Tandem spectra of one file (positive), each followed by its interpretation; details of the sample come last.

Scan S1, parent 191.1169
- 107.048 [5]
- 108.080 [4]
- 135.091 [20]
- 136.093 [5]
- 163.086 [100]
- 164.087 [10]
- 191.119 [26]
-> Ion C11H15N2O+, likely [M+H]+ of C11H14N2O; structure open. (p = 0.87). RT 4.5 min.
Assigned peaks: 107.048 = C7H7O+ (loss of C4H8N2); 135.091 = C8H11N2+ (loss of C3H4O); 163.086 = C9H11N2O+ (loss of C2H4); 191.119 = C11H15N2O+ (precursor)

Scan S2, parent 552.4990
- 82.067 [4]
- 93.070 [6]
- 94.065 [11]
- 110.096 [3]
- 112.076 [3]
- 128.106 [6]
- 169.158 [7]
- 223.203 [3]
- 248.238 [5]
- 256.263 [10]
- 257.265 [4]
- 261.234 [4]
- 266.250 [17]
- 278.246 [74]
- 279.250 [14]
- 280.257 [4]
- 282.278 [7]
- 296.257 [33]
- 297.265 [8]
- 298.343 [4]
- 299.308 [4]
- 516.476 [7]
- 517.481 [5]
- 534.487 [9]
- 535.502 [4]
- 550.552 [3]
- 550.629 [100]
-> Ion formula probably C34H66NO4+. This ion alone may not settle the call. RT 10.2 min.

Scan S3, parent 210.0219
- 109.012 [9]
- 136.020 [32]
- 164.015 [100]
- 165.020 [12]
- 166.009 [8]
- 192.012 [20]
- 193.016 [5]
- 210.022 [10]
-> Ion formula probably C9H8NO3S+. The call may need more than this one scan. (p = 0.81). RT 2.7 min.
Candidates for C9H7NO3S [M+H]+, with the chance of each: 0.12 2-(2-oxo-1,3-benzothiazol-3-yl)acetic acid, O=C(O)Cn1c(=O)sc2ccccc21; 0.06 2-(2-thiophen-2-yl-1,3-oxazol-4-yl)acetic acid, O=C(O)Cc1coc(-c2cccs2)n1; 0.82 not listed
Assigned peaks: 164.015 = C8H6NOS+ (loss of CH2O2); 210.022 = C9H8NO3S+ (precursor)

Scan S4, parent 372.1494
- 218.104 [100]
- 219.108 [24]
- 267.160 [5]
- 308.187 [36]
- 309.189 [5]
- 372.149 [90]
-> No formula scored well. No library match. RT 3.1 min.

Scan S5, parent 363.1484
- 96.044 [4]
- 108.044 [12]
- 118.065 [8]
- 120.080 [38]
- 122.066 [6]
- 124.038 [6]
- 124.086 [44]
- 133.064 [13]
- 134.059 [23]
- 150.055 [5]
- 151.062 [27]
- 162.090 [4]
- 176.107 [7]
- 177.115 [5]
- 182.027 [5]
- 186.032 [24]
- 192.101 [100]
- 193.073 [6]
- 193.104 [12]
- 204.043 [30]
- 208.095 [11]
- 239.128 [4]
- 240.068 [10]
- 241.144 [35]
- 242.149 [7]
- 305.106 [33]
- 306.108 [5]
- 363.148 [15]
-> Ion formula probably C17H23N4O3S+. Class: Benzene and substituted derivatives. (p = 0.71). RT 4.6 min.
Candidates for C17H22N4O3S [M+H]+, with the chance of each: 0.08 CC(=O)CC(C)Nc1ccc(S(=O)(=O)Nc2nc(C)cc(C)n2)cc1 (in silico); 0.03 CCC(=O)C(C)Nc1ccc(S(=O)(=O)Nc2nc(C)cc(C)n2)cc1 (in silico); 0.89 not listed
Assigned peaks: 96.044 = C5H6NO+; 108.044 = C6H6NO+; 118.065 = C8H8N+; 120.080 = C8H10N+; 124.086 = C6H10N3+; 133.064 = C9H9O+; 134.059 = C8H8NO+; 150.055 = C8H8NO2+; 151.062 = C6H7N4O+; 162.090 = C10H12NO+; 176.107 = C11H14NO+; 182.027 = C8H8NO2S+; 192.101 = C11H14NO2+; 208.095 = C9H12N4O2+•; 239.128 = C14H15N4+; 240.068 = C11H14NO3S+; 241.144 = C14H17N4+; 305.106 = C14H17N4O2S+ (loss of C3H6O); 363.148 = C17H23N4O3S+ (precursor)

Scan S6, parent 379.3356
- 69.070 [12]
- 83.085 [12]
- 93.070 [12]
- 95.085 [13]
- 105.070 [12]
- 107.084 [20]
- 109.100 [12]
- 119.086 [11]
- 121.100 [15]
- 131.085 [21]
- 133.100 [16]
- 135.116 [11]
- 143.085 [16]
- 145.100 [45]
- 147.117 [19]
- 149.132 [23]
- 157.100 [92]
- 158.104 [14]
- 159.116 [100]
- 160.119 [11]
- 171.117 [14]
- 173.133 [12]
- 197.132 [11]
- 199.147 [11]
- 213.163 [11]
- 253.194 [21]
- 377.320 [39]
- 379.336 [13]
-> Ion C28H43+, likely [M+H-2H2O]+ of C28H46O2; structure open. Class: Steroids and steroid derivatives. (p = 0.76). RT 10.6 min.
Assigned peaks: 69.070 = C5H9+; 83.085 = C6H11+; 93.070 = C7H9+; 95.085 = C7H11+; 105.070 = C8H9+; 107.084 = C8H11+; 119.086 = C9H11+; 121.100 = C9H13+; 131.085 = C10H11+; 133.100 = C10H13+; 135.116 = C10H15+; 143.085 = C11H11+; 145.100 = C11H13+; 147.117 = C11H15+; 149.132 = C11H17+; 157.100 = C12H13+; 159.116 = C12H15+; 171.117 = C13H15+; 173.133 = C13H17+; 197.132 = C15H17+; 199.147 = C15H19+; 213.163 = C16H21+; 253.194 = C19H25+; 379.336 = C28H43+ (precursor)

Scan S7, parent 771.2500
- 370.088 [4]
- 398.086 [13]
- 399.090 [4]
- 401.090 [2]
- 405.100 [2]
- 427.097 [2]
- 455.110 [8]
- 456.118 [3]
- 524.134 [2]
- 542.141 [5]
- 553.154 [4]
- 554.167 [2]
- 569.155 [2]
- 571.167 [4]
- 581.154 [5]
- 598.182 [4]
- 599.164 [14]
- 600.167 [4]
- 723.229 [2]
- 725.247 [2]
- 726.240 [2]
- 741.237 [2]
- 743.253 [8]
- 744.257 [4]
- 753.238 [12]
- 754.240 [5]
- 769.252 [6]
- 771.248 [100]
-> Neutral losses: H2O to 753.238, CO to 743.253, CH2O to 741.237. No formula scored well. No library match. RT 2.3 min.

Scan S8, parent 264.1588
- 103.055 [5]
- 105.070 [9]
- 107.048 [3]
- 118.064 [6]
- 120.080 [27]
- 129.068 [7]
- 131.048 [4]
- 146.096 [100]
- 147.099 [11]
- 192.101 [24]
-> Ion C15H22NO3+, likely [M+H]+ of C15H21NO3; structure open. Class: Carboxylic acids and derivatives. (p = 0.88). RT 2.8 min.
Assigned peaks: 105.070 = C8H9+; 118.064 = C8H8N+; 120.080 = C8H10N+; 146.096 = C10H12N+; 192.101 = C11H14NO2+ (loss of C4H8O)

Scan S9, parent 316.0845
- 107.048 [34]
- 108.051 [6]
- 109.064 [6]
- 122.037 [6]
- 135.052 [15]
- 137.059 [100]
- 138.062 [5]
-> Ranked ion formulas (unconfirmed): C13H18NO6S+ (score 0.60, explains 84%). Top candidate: [M+H]+ of C13H17NO6S. If C13H18NO6S+: fragment formulas: 137.059 C8H9O2+, 109.064 C7H9O+, 107.048 C7H7O+. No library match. RT 2.0 min.

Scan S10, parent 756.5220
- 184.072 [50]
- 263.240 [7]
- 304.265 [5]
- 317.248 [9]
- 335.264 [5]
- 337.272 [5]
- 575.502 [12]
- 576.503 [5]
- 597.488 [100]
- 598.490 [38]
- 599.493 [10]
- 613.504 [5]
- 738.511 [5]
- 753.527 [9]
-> A weak lead: PE 36:4;O, C41H74NO9P, [M+H]+. (p = 0.60). RT 9.2 min.
Assigned peaks: 184.072 = C5H15NO4P+; 317.248 = C21H33O2+; 337.272 = C21H37O3+; 575.502 = C37H67O4+; 597.488 = C39H65O4+

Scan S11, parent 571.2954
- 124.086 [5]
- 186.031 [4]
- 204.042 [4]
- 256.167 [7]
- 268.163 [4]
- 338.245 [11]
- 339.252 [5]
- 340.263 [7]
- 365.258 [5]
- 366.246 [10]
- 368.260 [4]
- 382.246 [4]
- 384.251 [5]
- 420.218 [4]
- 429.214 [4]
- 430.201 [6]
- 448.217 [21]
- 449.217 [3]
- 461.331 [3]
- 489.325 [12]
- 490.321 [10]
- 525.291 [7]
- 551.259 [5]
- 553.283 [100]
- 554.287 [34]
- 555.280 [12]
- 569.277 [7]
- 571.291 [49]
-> Neutral losses: H2O to 553.283. Fragments with one fitting formula: 124.086 C6H10N3+. No formula scored well. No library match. RT 5.9 min.

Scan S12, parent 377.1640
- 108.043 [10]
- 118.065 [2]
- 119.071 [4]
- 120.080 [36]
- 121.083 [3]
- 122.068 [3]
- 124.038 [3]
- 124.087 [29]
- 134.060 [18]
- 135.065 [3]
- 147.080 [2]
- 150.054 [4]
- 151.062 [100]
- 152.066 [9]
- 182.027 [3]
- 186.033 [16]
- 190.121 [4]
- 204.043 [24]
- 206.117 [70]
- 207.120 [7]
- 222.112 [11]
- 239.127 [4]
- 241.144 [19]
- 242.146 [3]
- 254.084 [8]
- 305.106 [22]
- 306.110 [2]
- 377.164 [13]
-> Fragments with one fitting formula: 124.087 C6H10N3+, 120.080 C8H10N+. Ranked ion formulas (unconfirmed): C18H25N4O3S+ (score 0.28, explains 95%). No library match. RT 4.9 min.

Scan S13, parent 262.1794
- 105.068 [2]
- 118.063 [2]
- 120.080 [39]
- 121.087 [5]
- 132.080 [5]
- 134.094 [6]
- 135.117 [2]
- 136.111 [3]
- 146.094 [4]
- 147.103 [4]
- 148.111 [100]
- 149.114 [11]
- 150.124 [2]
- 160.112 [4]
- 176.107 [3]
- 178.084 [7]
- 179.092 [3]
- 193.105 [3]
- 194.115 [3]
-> Ion C16H24NO2+, likely [M+H]+ of C16H23NO2; structure open. (p = 0.88). RT 4.7 min.
Assigned peaks: 120.080 = C8H10N+; 132.080 = C9H10N+; 148.111 = C10H14N+; 160.112 = C11H14N+

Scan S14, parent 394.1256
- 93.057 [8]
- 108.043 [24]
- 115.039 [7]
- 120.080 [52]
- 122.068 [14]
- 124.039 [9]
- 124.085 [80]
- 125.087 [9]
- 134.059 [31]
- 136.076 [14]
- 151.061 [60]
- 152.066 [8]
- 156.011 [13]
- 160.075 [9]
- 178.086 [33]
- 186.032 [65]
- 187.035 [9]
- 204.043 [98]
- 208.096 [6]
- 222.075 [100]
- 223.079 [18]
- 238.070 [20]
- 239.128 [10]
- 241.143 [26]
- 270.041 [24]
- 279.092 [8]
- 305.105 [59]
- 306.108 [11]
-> Ion C17H21N4O5S+, likely [M+H]+ of C17H20N4O5S; structure open. The selected precursor is its M+1 isotope peak. (p = 0.85). RT 3.7 min.

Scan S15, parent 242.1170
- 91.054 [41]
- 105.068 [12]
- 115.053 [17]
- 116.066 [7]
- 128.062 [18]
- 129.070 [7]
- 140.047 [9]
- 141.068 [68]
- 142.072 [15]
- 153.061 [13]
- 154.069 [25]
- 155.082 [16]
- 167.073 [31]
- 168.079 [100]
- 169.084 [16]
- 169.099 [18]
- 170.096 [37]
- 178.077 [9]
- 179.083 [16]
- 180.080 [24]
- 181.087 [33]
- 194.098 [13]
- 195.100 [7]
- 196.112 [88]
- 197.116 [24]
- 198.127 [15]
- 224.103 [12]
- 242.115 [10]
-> Ion formula probably C15H16NO2+. This ion alone may not settle the call. (p = 0.66). RT 4.1 min.
Assigned peaks: 91.054 = C7H7+; 115.053 = C9H7+; 128.062 = C10H8+•; 129.070 = C10H9+; 141.068 = C11H9+; 167.073 = C12H9N+•; 170.096 = C12H12N+ (loss of C3H4O2); 180.080 = C13H10N+ (loss of C2H6O2); 181.087 = C13H11N+•; 196.112 = C14H14N+ (loss of CH2O2); 198.127 = C14H16N+ (loss of CO2); 242.115 = C15H16NO2+ (precursor)

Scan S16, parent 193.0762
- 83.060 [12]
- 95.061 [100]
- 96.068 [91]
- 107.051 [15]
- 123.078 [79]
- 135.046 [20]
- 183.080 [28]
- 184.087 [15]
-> Fragments with one fitting formula: 83.060 C4H7N2+. No formula scored well. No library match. RT 4.9 min.

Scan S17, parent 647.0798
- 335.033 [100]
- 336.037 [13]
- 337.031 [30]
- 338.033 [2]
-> Tentatively Cc1cc(C)nc(NS(=O)(=O)c2ccc(N)c(Cl)c2)n1 (C12H13ClN4O2S, [2M+Na]+). Class: Benzene and substituted derivatives. This ion alone may not settle the call. (p = 0.57). RT 4.2 min.

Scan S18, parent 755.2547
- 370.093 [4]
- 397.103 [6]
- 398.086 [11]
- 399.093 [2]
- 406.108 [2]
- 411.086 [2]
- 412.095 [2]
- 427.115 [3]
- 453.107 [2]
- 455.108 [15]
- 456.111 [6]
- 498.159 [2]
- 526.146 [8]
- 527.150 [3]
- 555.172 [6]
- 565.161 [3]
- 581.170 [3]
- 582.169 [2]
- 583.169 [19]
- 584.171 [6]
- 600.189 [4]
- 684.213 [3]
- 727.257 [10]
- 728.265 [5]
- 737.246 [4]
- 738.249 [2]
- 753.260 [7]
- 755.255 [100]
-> Neutral losses: CO to 727.257. Ranked ion formulas (unconfirmed): C39H39N4O12+ (score 0.11, explains 90%). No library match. RT 2.8 min.

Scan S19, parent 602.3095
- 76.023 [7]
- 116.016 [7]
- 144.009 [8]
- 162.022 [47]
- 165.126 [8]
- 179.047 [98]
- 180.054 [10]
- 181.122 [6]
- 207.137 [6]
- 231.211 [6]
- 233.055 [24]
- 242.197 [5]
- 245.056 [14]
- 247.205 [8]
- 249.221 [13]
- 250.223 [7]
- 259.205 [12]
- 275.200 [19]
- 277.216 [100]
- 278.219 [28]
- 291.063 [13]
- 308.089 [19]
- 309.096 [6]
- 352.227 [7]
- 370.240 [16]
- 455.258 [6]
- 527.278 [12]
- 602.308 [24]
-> Ion formula probably C28H48N3O9S+. (p = 0.58). RT 5.2 min.
Assigned peaks: 116.016 = C4H6NOS+; 162.022 = C5H8NO3S+; 165.126 = C11H17O+; 179.047 = C5H11N2O3S+; 181.122 = C11H17O2+; 207.137 = C13H19O2+; 231.211 = C17H27+; 233.055 = C11H9N2O4+; 247.205 = C17H27O+; 249.221 = C17H29O+; 259.205 = C18H27O+; 275.200 = C18H27O2+; 277.216 = C18H29O2+; 309.096 = C15H17O7+; 370.240 = C20H36NO3S+; 455.258 = C23H39N2O5S+; 527.278 = C26H43N2O7S+ (loss of C2H5NO2); 602.308 = C28H48N3O9S+ (precursor)

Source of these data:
Source given for the study: food metagenome
Instrument: maXis
Material: food and beverage
Method: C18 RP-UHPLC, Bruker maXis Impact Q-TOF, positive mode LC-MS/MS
Extract: ethanol
Title: Global Foodomics dataset 3500
Tags: food
